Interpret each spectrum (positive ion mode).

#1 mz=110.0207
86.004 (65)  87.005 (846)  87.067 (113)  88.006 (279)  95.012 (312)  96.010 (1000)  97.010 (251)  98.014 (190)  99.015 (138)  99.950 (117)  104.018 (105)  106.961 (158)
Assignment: Probably not a sample metabolite as such: magnesium adduct ion, MgC2H4N3O+. This scan alone may not settle the call. Eluted at 10.7 min.

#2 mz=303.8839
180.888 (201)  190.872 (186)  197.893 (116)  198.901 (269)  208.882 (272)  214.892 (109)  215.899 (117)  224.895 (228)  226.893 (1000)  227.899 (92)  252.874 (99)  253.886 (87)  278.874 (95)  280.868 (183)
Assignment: Reads as inorganic or metal-containing ion. Eluted at 10.4 min.

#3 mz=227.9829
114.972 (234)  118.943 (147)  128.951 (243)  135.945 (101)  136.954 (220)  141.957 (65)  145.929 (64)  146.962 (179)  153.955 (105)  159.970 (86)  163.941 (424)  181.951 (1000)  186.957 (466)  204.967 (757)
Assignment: Reads as inorganic or metal-containing ion. Eluted at 10.4 min.

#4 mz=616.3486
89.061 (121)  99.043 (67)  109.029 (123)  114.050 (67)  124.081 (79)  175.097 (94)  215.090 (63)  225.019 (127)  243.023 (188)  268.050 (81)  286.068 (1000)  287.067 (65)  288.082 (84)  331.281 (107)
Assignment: Best ion formula, uncertain: C27H55NO12P+. This scan alone may not settle the call. Eluted at 10.1 min.

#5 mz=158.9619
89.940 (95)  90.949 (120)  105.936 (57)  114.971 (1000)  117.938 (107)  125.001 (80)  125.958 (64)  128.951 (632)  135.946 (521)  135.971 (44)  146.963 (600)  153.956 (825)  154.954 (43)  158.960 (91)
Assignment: Reads as inorganic or metal-containing ion. Eluted at 10.4 min.

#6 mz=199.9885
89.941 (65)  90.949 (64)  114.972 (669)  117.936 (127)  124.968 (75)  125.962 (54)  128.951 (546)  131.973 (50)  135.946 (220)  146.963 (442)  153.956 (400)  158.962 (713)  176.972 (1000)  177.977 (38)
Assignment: Reads as inorganic or metal-containing ion. Eluted at 10.4 min.

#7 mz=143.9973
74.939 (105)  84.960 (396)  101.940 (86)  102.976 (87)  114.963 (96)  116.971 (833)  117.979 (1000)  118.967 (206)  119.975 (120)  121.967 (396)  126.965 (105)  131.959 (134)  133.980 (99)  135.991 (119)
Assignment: Reads as inorganic or metal-containing ion. Eluted at 10.3 min.

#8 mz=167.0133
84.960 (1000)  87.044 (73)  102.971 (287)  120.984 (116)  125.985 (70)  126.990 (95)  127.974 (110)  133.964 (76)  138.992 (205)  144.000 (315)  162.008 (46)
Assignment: Reads as inorganic or metal-containing ion. Eluted at 10.6 min.

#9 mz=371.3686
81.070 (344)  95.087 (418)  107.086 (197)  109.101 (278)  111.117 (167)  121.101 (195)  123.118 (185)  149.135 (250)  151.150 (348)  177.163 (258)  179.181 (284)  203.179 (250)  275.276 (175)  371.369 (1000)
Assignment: The ion is C27H47+. This scan alone may not settle the call. Eluted at 9.4 min.

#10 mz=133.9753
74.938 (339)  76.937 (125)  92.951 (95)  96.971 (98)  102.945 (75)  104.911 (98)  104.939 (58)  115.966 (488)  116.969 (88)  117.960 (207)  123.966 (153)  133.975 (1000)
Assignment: Reads as inorganic or metal-containing ion. Eluted at 10.2 min.

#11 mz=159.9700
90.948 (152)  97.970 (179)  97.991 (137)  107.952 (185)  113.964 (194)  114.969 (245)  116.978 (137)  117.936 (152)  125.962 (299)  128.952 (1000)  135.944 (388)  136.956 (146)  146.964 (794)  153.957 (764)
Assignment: Reads as inorganic or metal-containing ion. Eluted at 10.3 min.

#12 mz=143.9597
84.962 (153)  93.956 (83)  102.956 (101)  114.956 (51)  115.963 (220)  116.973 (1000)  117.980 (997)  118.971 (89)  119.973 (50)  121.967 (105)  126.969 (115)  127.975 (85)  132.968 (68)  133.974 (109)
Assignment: Reads as inorganic or metal-containing ion. Eluted at 10.2 min.

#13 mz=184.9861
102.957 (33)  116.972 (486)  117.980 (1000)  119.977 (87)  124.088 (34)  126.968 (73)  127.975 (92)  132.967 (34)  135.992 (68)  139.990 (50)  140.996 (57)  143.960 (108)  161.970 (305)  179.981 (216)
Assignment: Reads as inorganic or metal-containing ion. Eluted at 10.2 min.

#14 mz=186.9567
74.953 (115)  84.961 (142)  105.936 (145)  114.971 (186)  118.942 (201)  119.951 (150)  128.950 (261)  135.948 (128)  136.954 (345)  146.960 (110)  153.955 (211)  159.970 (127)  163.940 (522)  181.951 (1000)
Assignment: Reads as inorganic or metal-containing ion. Eluted at 10.3 min.

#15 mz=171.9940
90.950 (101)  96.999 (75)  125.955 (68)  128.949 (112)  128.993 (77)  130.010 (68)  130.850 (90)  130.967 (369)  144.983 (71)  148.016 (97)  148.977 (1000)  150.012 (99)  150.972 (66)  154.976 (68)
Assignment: Reads as inorganic or metal-containing ion. Eluted at 10.4 min.

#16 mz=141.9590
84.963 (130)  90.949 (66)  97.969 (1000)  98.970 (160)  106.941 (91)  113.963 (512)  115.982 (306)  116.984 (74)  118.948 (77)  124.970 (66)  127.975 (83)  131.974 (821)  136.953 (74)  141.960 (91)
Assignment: Reads as inorganic or metal-containing ion. Eluted at 10.6 min.

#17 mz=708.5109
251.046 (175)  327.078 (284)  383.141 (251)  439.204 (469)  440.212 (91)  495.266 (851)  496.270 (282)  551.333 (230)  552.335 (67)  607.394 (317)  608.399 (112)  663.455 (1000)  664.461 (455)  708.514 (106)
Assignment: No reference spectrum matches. No formula scored well. Losses from the precursor: C2H7N to 663.455. Eluted at 9.2 min.

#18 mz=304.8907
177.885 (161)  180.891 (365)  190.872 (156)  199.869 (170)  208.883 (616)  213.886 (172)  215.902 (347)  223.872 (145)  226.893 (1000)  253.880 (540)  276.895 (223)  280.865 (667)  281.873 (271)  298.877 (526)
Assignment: Reads as inorganic or metal-containing ion. Eluted at 10.7 min.

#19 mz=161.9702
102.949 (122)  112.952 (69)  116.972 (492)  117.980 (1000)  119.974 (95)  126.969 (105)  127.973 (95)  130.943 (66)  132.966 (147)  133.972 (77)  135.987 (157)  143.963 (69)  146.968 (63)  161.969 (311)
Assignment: Reads as inorganic or metal-containing ion. Eluted at 10.2 min.

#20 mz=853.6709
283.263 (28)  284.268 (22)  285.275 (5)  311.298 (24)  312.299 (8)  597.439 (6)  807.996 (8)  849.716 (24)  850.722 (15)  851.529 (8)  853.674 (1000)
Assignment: Best ion formula, uncertain: C48H94NaO10+. Another ion of the same compound would help confirm this. Eluted at 10.0 min.

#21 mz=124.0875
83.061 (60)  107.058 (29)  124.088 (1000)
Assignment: The ion is C6H10N3+. This scan alone may not settle the call. Eluted at 10.1 min.
Peak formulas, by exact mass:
- m/z 83.061 C4H7N2+
- m/z 124.088 C6H10N3+ precursor

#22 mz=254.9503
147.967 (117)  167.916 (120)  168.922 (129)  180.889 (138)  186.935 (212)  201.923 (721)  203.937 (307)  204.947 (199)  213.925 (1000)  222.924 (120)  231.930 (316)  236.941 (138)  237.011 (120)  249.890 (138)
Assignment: Reads as inorganic or metal-containing ion. Eluted at 10.4 min.

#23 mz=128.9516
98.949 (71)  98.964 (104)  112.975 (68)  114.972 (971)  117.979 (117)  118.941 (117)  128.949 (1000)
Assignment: Probably not a sample metabolite as such: iron adduct ion, FeC2H3NO2+. This scan alone may not settle the call. Eluted at 10.5 min.

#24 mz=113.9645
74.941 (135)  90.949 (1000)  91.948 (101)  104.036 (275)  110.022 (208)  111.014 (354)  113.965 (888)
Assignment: Probably not a sample metabolite as such: iron adduct ion, FeC2H4NO+. This scan alone may not settle the call. Eluted at 10.3 min.

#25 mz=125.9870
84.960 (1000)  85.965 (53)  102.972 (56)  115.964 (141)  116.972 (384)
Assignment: Reads as inorganic or metal-containing ion. Eluted at 10.3 min.

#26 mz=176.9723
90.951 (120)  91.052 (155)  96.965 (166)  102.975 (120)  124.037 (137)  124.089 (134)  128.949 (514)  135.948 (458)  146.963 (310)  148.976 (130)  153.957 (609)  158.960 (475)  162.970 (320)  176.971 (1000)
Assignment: Reads as inorganic or metal-containing ion. Eluted at 10.3 min.

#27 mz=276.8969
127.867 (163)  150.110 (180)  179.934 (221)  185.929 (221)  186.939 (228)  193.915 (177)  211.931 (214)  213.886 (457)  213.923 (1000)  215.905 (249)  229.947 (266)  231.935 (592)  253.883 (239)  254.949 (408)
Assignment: Reads as inorganic or metal-containing ion. Eluted at 10.7 min.

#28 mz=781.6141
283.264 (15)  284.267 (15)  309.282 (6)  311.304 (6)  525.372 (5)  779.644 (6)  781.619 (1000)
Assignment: Best ion formula, uncertain: C44H86NaO9+. This scan alone may not settle the call. Eluted at 9.6 min.

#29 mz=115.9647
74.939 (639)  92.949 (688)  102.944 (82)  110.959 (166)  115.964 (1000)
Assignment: Reads as inorganic or metal-containing ion. Eluted at 10.2 min.

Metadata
Organism or sample type: Homo sapiens
MS platform: maXis
Extract: 90% ethanol
Material: feces (swab extract)
Dataset: AMG 500 09202016
